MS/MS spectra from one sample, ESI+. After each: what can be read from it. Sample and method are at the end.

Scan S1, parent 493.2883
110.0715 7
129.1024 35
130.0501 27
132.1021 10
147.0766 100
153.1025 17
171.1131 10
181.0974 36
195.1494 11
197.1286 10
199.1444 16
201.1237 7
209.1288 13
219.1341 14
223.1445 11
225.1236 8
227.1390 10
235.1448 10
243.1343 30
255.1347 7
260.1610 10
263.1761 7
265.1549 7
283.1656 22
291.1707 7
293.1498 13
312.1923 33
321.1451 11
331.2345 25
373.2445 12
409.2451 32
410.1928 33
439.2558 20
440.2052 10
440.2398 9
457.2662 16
Losses from the precursor: 2 H2O to 457.2662, 3 H2O to 439.2558, C6H10O5 to 331.2345. By mass alone: 171.1131 C8H15N2O2+, 153.1025 C8H13N2O+, 147.0766 C5H11N2O3+, 132.1021 C6H14NO2+, 130.0501 C5H8NO3+, 110.0715 C5H8N3+. Elutes at 39 s.

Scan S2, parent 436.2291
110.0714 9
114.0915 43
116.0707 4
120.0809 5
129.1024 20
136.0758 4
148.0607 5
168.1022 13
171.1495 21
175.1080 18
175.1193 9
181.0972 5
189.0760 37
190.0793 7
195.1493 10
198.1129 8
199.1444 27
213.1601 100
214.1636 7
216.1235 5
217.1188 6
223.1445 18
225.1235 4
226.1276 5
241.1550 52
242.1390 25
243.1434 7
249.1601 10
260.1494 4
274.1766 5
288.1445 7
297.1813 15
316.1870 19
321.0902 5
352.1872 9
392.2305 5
Candidate ion formulas, none certain: C18H34N3O9+, score 0.21. By mass alone: 171.1495 C9H19N2O+, 114.0915 C6H12NO+, 110.0714 C5H8N3+. Elutes at 104 s.

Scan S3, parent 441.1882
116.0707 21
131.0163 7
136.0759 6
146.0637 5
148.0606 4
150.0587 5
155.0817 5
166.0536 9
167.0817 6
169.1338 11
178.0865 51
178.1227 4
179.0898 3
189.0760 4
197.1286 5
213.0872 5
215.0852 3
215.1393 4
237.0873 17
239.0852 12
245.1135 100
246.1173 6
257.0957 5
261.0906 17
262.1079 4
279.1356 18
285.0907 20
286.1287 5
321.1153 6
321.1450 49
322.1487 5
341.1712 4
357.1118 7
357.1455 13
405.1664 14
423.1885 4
Ion C20H29N2O9+, likely [M+H]+ of C20H28N2O9; structure open. A better scan would help confirm this. (p = 0.74). Elutes at 45 s.
Fragment ions: 116.0707 C5H10NO2+; 136.0759 C8H10NO+; 155.0817 C7H11N2O2+; 167.0817 C8H11N2O2+; 169.1338 C9H17N2O+; 178.0865 C10H12NO2+; 189.0760 C8H13O5+; 197.1286 C10H17N2O2+; 213.0872 C9H13N2O4+; 215.1393 C10H19N2O3+; 237.0873 C11H13N2O4+; 239.0852 C19H11+; 245.1135 C10H17N2O5+; 261.0906 C18H13O2+; 262.1079 C14H16NO4+; 286.1287 C13H20NO6+; 321.1450 C16H21N2O5+; 357.1455 C19H21N2O5+; 405.1664 C20H25N2O7+

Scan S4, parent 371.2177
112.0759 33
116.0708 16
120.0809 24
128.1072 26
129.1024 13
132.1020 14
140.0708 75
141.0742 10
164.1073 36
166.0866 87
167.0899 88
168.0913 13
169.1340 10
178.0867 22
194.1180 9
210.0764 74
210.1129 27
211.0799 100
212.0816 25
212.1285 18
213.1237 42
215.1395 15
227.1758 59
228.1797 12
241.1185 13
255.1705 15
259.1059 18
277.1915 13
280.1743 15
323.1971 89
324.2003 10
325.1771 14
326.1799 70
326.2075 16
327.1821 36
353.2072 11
Ion C18H31N2O6+, likely [M+H]+ of C18H30N2O6; structure open. (p = 0.91). Elutes at 184 s.
Fragment ions: 112.0759 C6H10NO+; 116.0708 C5H10NO2+; 128.1072 C7H14NO+; 132.1020 C6H14NO2+; 140.0708 C7H10NO2+; 164.1073 C10H14NO+; 166.0866 C9H12NO2+; 169.1340 C9H17N2O+; 178.0867 C10H12NO2+; 194.1180 C11H16NO2+; 210.0764 C10H12NO4+; 210.1129 C11H16NO3+; 212.1285 C11H18NO3+; 213.1237 C10H17N2O3+; 215.1395 C10H19N2O3+; 227.1758 C12H23N2O2+; 241.1185 C11H17N2O4+; 255.1705 C13H23N2O3+; 259.1059 C11H17NO6+•; 277.1915 C16H25N2O2+; 323.1971 C17H27N2O4+; 325.1771 C16H25N2O5+; 353.2072 C18H29N2O5+

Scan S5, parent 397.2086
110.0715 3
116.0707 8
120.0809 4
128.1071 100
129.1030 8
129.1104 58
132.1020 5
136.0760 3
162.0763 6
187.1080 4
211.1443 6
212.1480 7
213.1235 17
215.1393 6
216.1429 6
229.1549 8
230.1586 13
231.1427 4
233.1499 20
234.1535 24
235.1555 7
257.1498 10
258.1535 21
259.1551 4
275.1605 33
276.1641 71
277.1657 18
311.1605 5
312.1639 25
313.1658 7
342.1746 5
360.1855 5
Ion formula probably C18H29N4O6+. This spectrum alone may not be enough to confirm it. Elutes at 83 s.

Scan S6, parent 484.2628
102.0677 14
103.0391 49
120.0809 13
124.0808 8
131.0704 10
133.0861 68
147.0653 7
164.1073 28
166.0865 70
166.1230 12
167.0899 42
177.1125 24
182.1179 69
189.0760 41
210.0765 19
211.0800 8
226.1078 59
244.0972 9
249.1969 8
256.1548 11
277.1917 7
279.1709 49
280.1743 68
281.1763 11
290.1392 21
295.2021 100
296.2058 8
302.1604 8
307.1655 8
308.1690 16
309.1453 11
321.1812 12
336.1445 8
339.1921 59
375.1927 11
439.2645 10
By mass alone: 166.1230 C10H16NO+, 164.1073 C10H14NO+, 147.0653 C6H11O4+, 133.0861 C6H13O3+, 131.0704 C6H11O3+, 103.0391 C4H7O3+. Elutes at 250 s.

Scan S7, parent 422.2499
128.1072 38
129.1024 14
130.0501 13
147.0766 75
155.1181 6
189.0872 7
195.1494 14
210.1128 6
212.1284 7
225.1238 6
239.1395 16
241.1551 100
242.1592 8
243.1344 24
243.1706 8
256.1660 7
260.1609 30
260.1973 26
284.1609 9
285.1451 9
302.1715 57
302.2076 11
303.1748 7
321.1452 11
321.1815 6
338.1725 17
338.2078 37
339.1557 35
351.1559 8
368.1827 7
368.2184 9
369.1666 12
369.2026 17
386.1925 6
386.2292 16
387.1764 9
Ion C18H36N3O8+, likely [M+H]+ of C18H35N3O8; structure open. (p = 0.90). Elutes at 37 s.
Fragment ions: 128.1072 C7H14NO+; 130.0501 C5H8NO3+; 147.0766 C5H11N2O3+; 155.1181 C8H15N2O+; 189.0872 C7H13N2O4+; 195.1494 C11H19N2O+; 210.1128 C11H16NO3+; 212.1284 C11H18NO3+; 225.1238 C11H17N2O3+; 241.1551 C12H21N2O3+; 243.1344 C11H19N2O4+; 243.1706 C12H23N2O3+; 256.1660 C12H22N3O3+; 260.1609 C11H22N3O4+; 260.1973 C12H26N3O3+; 302.1715 C13H24N3O5+; 302.2076 C14H28N3O4+; 321.1815 C17H25N2O4+; 338.2078 C17H28N3O4+; 368.2184 C18H30N3O5+; 369.2026 C18H29N2O6+; 386.2292 C18H32N3O6+

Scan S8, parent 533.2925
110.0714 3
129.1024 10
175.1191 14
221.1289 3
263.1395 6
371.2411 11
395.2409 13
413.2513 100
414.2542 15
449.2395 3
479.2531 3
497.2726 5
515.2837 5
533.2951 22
Losses from the precursor: C6H10O5 to 371.2411. Elutes at 87 s.

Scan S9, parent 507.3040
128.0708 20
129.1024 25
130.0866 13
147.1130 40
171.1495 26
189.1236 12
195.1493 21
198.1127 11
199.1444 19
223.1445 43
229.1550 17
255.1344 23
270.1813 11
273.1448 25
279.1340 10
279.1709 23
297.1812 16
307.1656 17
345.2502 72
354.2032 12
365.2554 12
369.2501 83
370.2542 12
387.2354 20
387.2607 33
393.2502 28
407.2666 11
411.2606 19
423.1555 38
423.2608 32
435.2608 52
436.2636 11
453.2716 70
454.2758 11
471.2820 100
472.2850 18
Ion formula probably C22H43N4O9+. (p = 0.64). Elutes at 55 s.
Fragment ions: 128.0708 C6H10NO2+; 130.0866 C6H12NO2+; 147.1130 C6H15N2O2+; 171.1495 C9H19N2O+; 189.1236 C8H17N2O3+; 195.1493 C11H19N2O+; 198.1127 C10H16NO3+; 199.1444 C10H19N2O2+; 223.1445 C12H19N2O2+; 229.1550 C11H21N2O3+; 255.1344 C12H19N2O4+; 270.1813 C13H24N3O3+; 273.1448 C12H21N2O5+; 297.1812 C15H25N2O4+; 345.2502 C16H33N4O4+; 354.2032 C19H30O6+•; 365.2554 C19H33N4O3+; 387.2354 C15H35N2O9+; 387.2607 C18H35N4O5+; 407.2666 C21H35N4O4+; 453.2716 C22H37N4O6+; 471.2820 C22H39N4O7+

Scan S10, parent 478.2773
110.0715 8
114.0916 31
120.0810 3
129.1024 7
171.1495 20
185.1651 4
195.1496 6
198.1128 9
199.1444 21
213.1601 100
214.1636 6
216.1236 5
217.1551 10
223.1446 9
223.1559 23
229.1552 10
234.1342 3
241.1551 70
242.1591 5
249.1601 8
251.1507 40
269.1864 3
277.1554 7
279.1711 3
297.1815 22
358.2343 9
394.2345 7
Ion formula probably C21H40N3O9+. (p = 0.52). Elutes at 148 s.
Fragment ions: 110.0715 C5H8N3+; 114.0916 C6H12NO+; 171.1495 C9H19N2O+; 185.1651 C10H21N2O+; 195.1496 C11H19N2O+; 198.1128 C10H16NO3+; 199.1444 C10H19N2O2+; 213.1601 C11H21N2O2+; 216.1236 C10H18NO4+; 217.1551 C10H21N2O3+; 223.1446 C12H19N2O2+; 229.1552 C11H21N2O3+; 241.1551 C12H21N2O3+; 249.1601 C14H21N2O2+; 297.1815 C15H25N2O4+; 358.2343 C17H32N3O5+; 394.2345 C20H32N3O5+

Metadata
Source: Mitsuaria sp. PDC51
Acquired on: Q Exactive
Study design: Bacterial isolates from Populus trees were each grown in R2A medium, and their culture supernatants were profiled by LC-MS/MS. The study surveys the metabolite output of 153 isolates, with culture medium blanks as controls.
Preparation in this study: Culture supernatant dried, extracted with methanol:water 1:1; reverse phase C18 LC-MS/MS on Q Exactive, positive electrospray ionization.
Sample: method: C18 reverse phase, positive mode, Q Exactive; medium: R2A; material: culture supernatant; strain: Mitsuaria sp. PDC51; extract: methanol-water (1:1)
Dataset: Populus trees 153 microbial isolates
